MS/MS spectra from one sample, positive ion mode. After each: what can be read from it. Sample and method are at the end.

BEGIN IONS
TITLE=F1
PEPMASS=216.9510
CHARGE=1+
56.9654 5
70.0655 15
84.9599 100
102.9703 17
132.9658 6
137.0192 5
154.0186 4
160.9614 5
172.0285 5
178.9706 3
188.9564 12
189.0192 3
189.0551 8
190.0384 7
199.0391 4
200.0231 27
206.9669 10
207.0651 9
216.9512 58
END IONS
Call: Likely inorganic or metal-containing ion. This scan alone may not settle the call. Retention time: 13 s.

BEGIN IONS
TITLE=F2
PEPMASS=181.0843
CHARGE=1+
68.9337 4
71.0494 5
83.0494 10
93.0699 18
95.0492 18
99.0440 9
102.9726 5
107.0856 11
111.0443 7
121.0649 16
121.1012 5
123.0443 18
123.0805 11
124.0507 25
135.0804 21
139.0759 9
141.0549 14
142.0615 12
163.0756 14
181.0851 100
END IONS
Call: Ion formula probably C10H13O3+. Retention time: 56 s.
Peaks:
  181.0851 C10H13O3+ precursor
  163.0756 C10H11O2+
  141.0549 C7H9O3+
  139.0759 C8H11O2+
  135.0804 C9H11O+
  123.0805 C8H11O+
  123.0443 C7H7O2+
  121.0649 C8H9O+
  111.0443 C6H7O2+
  107.0856 C8H11+
  99.0440 C5H7O2+
  95.0492 C6H7O+
  93.0699 C7H9+
  83.0494 C5H7O+
  71.0494 C4H7O+

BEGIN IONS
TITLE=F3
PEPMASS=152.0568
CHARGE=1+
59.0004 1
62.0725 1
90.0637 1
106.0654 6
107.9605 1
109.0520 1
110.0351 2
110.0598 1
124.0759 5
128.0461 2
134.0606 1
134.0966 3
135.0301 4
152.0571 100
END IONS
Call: Ion formula C5H6N5O+; adduct and structure open. Retention time: 23 s.

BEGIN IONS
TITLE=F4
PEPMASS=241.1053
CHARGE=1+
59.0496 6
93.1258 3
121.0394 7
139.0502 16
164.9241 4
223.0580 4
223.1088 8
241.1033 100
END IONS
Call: Low-mass fragments fit 121.0394 C6H5N2O+, 59.0496 C3H7O+. Formula: undetermined. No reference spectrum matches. Retention time: 24 s.

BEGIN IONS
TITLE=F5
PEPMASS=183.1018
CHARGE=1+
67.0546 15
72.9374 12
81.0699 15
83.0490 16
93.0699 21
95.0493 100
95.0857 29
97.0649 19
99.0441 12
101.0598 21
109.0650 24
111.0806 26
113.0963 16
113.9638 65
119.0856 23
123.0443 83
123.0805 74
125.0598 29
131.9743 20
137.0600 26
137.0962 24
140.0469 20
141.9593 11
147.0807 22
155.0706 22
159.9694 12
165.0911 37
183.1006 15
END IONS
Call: C10H15O3+; most likely C10H14O3 as [M+H]+. No structure assigned. This scan alone may not settle the call. Retention time: 26 s.
Peaks:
  183.1006 C10H15O3+ precursor
  165.0911 C10H13O2+
  155.0706 C8H11O3+
  147.0807 C10H11O+
  140.0469 C7H8O3+•
  137.0962 C9H13O+
  137.0600 C8H9O2+
  125.0598 C7H9O2+
  123.0805 C8H11O+
  123.0443 C7H7O2+
  119.0856 C9H11+
  113.0963 C7H13O+
  111.0806 C7H11O+
  109.0650 C7H9O+
  101.0598 C5H9O2+
  99.0441 C5H7O2+
  97.0649 C6H9O+
  95.0857 C7H11+
  95.0493 C6H7O+
  93.0699 C7H9+
  83.0490 C5H7O+
  81.0699 C6H9+
  67.0546 C5H7+

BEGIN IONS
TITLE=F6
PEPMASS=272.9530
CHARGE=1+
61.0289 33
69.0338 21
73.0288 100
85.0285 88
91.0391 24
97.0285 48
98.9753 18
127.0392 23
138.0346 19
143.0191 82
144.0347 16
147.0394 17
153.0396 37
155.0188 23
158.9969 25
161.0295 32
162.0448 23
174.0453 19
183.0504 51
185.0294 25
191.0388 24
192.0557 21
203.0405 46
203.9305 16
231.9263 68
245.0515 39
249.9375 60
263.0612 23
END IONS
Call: Likely inorganic or metal-containing ion. This scan alone may not settle the call. Retention time: 14 s.

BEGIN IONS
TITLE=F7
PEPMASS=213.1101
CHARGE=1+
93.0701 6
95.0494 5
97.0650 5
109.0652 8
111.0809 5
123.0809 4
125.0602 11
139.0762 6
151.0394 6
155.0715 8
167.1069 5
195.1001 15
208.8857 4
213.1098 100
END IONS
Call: Ion formula probably C9H18NaO4+. This scan alone may not settle the call. Retention time: 32 s.
Peaks:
  213.1098 C9H18NaO4+ precursor
  195.1001 C9H16NaO3+
  139.0762 C8H11O2+
  125.0602 C7H9O2+
  123.0809 C8H11O+
  111.0809 C7H11O+
  109.0652 C7H9O+
  97.0650 C6H9O+
  95.0494 C6H7O+
  93.0701 C7H9+

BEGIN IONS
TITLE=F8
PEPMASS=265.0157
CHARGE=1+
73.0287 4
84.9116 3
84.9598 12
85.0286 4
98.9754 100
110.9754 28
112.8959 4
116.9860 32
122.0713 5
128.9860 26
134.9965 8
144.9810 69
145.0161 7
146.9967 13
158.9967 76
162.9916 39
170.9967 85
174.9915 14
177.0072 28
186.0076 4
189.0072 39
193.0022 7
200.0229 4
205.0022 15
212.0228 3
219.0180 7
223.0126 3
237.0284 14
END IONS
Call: Likely calcium adduct ion: CaC12H10O3Na+. Retention time: 14 s.

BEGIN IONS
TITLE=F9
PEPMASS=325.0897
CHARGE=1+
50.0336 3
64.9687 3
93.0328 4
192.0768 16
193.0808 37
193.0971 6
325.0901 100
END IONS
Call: Ion formula C13H18NaO8+; adduct and structure open. This ion alone may not settle the call. Retention time: 28 s.

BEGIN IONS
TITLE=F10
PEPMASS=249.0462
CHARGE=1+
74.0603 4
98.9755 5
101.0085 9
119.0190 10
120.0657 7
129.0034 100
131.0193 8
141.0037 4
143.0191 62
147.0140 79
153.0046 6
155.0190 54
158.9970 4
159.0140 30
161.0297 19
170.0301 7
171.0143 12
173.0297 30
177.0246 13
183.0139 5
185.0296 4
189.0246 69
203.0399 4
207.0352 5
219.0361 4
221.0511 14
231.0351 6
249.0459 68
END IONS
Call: Losses from the precursor: CO to 221.0511, C2H4O2 to 189.0246. Formula: undetermined. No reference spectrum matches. Retention time: 15 s.

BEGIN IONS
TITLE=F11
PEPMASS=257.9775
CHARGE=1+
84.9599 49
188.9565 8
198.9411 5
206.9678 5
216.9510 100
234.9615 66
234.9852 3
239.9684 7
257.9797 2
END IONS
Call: Likely inorganic or metal-containing ion. Retention time: 13 s.

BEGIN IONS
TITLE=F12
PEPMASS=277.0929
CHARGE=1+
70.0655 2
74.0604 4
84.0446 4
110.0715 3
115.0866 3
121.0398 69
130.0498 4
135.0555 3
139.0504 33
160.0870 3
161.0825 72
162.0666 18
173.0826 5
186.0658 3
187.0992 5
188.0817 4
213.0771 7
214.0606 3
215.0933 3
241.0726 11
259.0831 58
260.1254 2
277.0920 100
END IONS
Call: Ion formula probably C12H13N4O4+. This scan alone may not settle the call. Retention time: 18 s.
Peaks:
  277.0920 C12H13N4O4+ precursor
  259.0831 C12H11N4O3+
  241.0726 C12H9N4O2+
  215.0933 C11H11N4O+
  213.0771 C11H9N4O+
  188.0817 C10H10N3O+
  173.0826 C9H9N4+
  162.0666 C8H8N3O+
  161.0825 C8H9N4+
  139.0504 C6H7N2O2+
  135.0555 C7H7N2O+
  130.0498 C5H8NO3+
  121.0398 C6H5N2O+
  84.0446 C4H6NO+
  74.0604 C3H8NO+

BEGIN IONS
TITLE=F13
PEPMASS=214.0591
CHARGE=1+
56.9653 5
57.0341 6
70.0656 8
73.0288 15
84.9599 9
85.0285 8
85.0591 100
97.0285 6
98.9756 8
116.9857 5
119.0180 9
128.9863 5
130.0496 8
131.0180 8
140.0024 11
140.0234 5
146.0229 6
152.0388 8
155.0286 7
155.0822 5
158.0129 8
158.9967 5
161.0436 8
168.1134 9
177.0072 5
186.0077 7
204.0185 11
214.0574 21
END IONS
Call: Ion formula C6H13KN3O3+; adduct and structure open. This ion alone may not settle the call. Some main peaks are unassigned, so the spectrum may be mixed. Retention time: 17 s.

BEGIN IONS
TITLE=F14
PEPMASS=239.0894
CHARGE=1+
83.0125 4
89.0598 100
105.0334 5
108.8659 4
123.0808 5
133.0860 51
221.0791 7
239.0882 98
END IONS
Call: Ion formula probably C10H16NaO5+. This scan alone may not settle the call. Retention time: 40 s.
Peaks:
  239.0882 C10H16NaO5+ precursor
  221.0791 C10H14NaO4+
  133.0860 C6H13O3+
  123.0808 C8H11O+
  105.0334 C7H5O+
  89.0598 C4H9O2+

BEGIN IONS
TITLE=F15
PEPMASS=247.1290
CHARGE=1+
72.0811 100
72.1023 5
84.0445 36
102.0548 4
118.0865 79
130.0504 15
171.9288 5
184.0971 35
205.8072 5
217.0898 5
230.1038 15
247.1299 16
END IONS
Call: Likely gamma-glutamylvaline, CC(C)C(NC(=O)CCC(N)C(=O)O)C(=O)O (C10H18N2O5, [M+H]+). Retention time: 24 s.
Peaks:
  247.1299 C10H19N2O5+ precursor
  184.0971 C9H14NO3+
  130.0504 C5H8NO3+
  118.0865 C5H12NO2+
  102.0548 C4H8NO2+
  84.0445 C4H6NO+
  72.0811 C4H10N+ valine immonium
Structure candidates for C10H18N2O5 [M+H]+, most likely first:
  gamma-glutamylvaline, CC(C)C(NC(=O)CCC(N)C(=O)O)C(=O)O: 0.70
  2-amino-5-[[(1S)-1-carboxybutyl]amino]-5-oxopentanoic acid, CCCC(NC(=O)CCC(N)C(=O)O)C(=O)O: 0.04
  not listed: 0.26

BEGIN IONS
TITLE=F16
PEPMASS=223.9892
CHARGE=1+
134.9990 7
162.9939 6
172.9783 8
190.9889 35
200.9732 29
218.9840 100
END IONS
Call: Likely metal adduct ion. Retention time: 13 s.

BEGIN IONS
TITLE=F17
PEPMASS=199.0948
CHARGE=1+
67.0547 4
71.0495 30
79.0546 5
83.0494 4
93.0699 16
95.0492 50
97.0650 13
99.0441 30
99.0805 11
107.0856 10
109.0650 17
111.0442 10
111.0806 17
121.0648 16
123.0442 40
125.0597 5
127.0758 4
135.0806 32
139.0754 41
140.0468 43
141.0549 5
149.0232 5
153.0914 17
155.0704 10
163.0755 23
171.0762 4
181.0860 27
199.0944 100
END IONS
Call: Low-mass fragments fit 171.0762 C7H11N2O3+, 155.0704 C8H11O3+, 141.0549 C7H9O3+, 139.0754 C8H11O2+, 135.0806 C9H11O+, 127.0758 C7H11O2+, 125.0597 C7H9O2+, 123.0442 C7H7O2+, 121.0648 C8H9O+, 111.0806 C7H11O+, 111.0442 C6H7O2+, 109.0650 C7H9O+, 107.0856 C8H11+, 99.0805 C6H11O+, 99.0441 C5H7O2+, 97.0650 C6H9O+, 95.0492 C6H7O+, 93.0699 C7H9+, 83.0494 C5H7O+, 71.0495 C4H7O+. Formula: undetermined. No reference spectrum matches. Retention time: 39 s.

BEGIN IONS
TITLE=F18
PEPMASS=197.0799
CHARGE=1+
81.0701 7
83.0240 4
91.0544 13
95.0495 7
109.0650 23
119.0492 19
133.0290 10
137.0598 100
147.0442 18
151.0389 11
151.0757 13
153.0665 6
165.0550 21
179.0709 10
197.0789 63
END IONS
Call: Losses from the precursor: C2H6O to 151.0389, C2H4O2 to 137.0598. Low-mass fragments fit 153.0665 C7H9N2O2+, 151.0757 C9H11O2+, 151.0389 C8H7O3+, 137.0598 C8H9O2+, 109.0650 C7H9O+, 95.0495 C6H7O+, 91.0544 C7H7+, 81.0701 C6H9+. Formula: undetermined. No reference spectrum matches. Retention time: 24 s.

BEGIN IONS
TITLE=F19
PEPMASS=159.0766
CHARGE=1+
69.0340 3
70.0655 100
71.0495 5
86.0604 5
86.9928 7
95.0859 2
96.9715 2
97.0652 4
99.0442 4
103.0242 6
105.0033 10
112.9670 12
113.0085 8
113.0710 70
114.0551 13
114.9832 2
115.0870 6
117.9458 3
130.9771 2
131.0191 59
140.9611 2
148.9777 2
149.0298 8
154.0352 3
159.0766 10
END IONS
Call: C6H11N2O3+; most likely C6H10N2O3 as [M+H]+. No structure assigned. Retention time: 19 s.
Peaks:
  159.0766 C6H11N2O3+ precursor
  115.0870 C5H11N2O+
  114.0551 C5H8NO2+
  113.0710 C5H9N2O+
  99.0442 C5H7O2+
  86.0604 C4H8NO+
  71.0495 C4H7O+
  70.0655 C4H8N+

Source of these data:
Organism: Homo sapiens
Mass spectrometer: Q Exactive
Sample: material: skin swab
Study: Pharm vs Control Skin study
Repository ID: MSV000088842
